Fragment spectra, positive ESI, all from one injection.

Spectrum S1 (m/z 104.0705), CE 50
56.0494: 100 [C3H6N+ (loss of CH4O2)], 57.0335: 6 [C3H5O+ (loss of CH5NO)], 58.0652: 9 [C3H8N+ (loss of CH2O2)],
61.0105: 54, 74.0602: 5 [C3H8NO+ (loss of CH2O)], 87.0443: 5 [C4H7O2+ (loss of NH3)],
104.0706: 7 [precursor]
Ion C4H10NO2+, likely [M+H]+ of C4H9NO2; structure open. Confidence 0.86. tR 987 s.
Candidates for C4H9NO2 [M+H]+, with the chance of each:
(3-aminooxetan-3-yl)methanol, NC1(CO)COC1: 0.11
other: 0.89

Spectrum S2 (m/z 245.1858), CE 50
69.0699: 6 [C5H9+], 70.0651: 33 [C4H8N+], 84.0810: 6 [C5H10N+],
86.0964: 100 [C5H12N+], 104.9941: 4, 120.0807: 5 [C8H10N+],
148.0185: 3, 154.0737: 6, 180.7938: 3,
228.1794: 3
[M+H]+ of C12H24N2O3; a weak lead is H-Leu-Ile-OH, CCC(C)C(NC(=O)C(N)CC(C)C)C(=O)O or something close to it. Confidence 0.56. tR 987 s.

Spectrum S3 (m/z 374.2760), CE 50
72.0809: 7 [C4H10N+], 84.0807: 100 [C5H10N+], 101.1072: 5 [C5H13N2+],
129.1021: 45 [C6H13N2O+], 130.0869: 9 [C6H12NO2+], 132.8509: 2,
147.1127: 8 [C6H15N2O2+], 183.1497: 5 [C10H19N2O+], 200.1759: 3,
228.1695: 3, 232.8630: 2, 246.1810: 4,
267.1951: 2, 337.6913: 2, 374.2764: 3 [precursor]
[M+H]+ of C17H35N5O4; a weak lead is lysylvalyllysine, CC(C)C(NC(=O)C(N)CCCCN)C(=O)NC(CCCCN)C(=O)O or something close to it. Likely class: Polypeptides. Confidence 0.52. tR 987 s.
Candidates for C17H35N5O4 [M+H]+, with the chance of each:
lysylvalyllysine, CC(C)C(NC(=O)C(N)CCCCN)C(=O)NC(CCCCN)C(=O)O: 0.52
other: 0.48

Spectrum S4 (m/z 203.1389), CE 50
73.0158: 30, 86.0965: 100 [C5H12N+], 92.1094: 31,
197.8770: 30
Ion formula probably C9H19N2O3+. Likely class: Carboxylic acids and derivatives. Confidence 0.89. tR 987 s.
Candidates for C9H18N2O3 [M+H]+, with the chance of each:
Leu-ala, CC(C)CC(N)C(=O)NC(C)C(=O)O: 0.29
other: 0.71

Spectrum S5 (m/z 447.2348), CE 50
53.0026: 7 [C3HO+], 66.9955: 7, 73.9071: 9,
83.0608: 9 [C4H7N2+], 84.0806: 41 [C5H10N+], 85.0841: 11,
110.0712: 100 [C5H8N3+], 111.0751: 18, 230.0194: 8,
231.1251: 10 [C14H17NO2+•], 232.1273: 14, 320.1401: 12
Ion formula probably C21H31N6O5+. Confidence 0.70. tR 988 s.
Candidates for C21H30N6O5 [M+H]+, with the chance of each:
NCCCCC(NC(=O)C(N)Cc1cnc[nH]1)C(=O)NC(Cc1ccc(O)cc1)C(=O)O: 0.10
NCCCCC(N)C(=O)NC(Cc1cnc[nH]1)C(=O)NC(Cc1ccc(O)cc1)C(=O)O: 0.07
other: 0.83

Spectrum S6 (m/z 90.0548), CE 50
44.0494: 100 [C2H6N+ (loss of CH2O2)], 53.8920: 2, 72.0809: 3,
90.0550: 5 [precursor]
Ion C3H8NO2+, likely [M+H]+ of C3H7NO2; structure open. Confidence 0.76. tR 988 s.
Candidates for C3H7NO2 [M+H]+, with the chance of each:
Alanine, CC(N)C(=O)O: 0.34
Sarcosine, CNCC(=O)O: 0.03
beta-Alanine, NCCC(=O)O: 0.03
other: 0.60

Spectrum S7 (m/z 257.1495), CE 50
70.0651: 15 [C4H8N+], 71.0636: 6, 84.0807: 20 [C5H10N+],
98.0602: 34 [C5H8NO+], 98.0963: 100 [C6H12N+], 112.1123: 9 [C7H14N+]
Ion C12H21N2O4+, likely [M+H]+ of C12H20N2O4; structure open. Likely class: Carboxylic acids and derivatives. Confidence 0.75. tR 988 s.
Candidates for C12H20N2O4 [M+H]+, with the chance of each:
CCC(C)C(NC(=O)CN1CCCC1=O)C(=O)O: 0.10
CC(C)CC(NC(=O)C1CCCN1C=O)C(=O)O (in silico): 0.06
CCC(C)C(NC(=O)C1CCCN1C=O)C(=O)O (in silico): 0.05
CC(C)CC(NC(=O)CN1CCCC1=O)C(=O)O: 0.03
other: 0.76

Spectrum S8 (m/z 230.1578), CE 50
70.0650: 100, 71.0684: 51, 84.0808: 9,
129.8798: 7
Ion formula C11H21N2O3+; adduct and structure open. What was isolated is the M+1 isotope of that ion. Confidence 0.94. tR 988 s.

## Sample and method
Organism: Escherichia coli
Mass spectrometer: Thermo Orbitrap Exploris 240
Strain: clinical isolate
Time: 2 h
Dose: 4x MIC
Material: culture supernatant
Dataset: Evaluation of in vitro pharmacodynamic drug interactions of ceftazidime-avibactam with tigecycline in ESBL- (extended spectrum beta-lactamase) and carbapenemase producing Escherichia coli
